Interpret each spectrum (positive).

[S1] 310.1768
182.082 100 (C9H12NO3+)
165.057 48
136.076 47 (C8H10NO+)
132.103 21 (C6H14NO2+)
133.104 12
119.053 12
147.077 9 (C5H11N2O3+)
213.119 9
86.099 8
84.084 8
265.247 8
113.086 6
84.049 6
123.041 6 (C2H7N2O4+)
Result: C15H24N3O4+; most likely C15H23N3O4 as [M+H]+. No structure assigned. Class: Carboxylic acids and derivatives. tR 0.5 min.
Structure candidates for C15H23N3O4 [M+H]+, most likely first: H-Lys-Tyr-OH, NCCCCC(N)C(=O)NC(Cc1ccc(O)cc1)C(=O)O (0.22); tyrosyllysine, NCCCCC(NC(=O)C(N)Cc1ccc(O)cc1)C(=O)O (0.07); other (0.71)

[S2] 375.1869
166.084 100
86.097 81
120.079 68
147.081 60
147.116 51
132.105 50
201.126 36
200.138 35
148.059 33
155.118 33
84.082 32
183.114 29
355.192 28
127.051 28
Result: By mass alone: 86.097 C5H12N+. Often a marker: 86.097 (leucine or isoleucine immonium); isomers are possible. tR 0.5 min.

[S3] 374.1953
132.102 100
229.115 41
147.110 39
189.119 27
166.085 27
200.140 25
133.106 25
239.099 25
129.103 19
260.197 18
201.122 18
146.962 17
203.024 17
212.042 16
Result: By mass alone: 129.103 C6H13N2O+. tR 0.5 min.

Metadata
Organism or sample type: Mus musculus
Acquired on: maXis
Preparation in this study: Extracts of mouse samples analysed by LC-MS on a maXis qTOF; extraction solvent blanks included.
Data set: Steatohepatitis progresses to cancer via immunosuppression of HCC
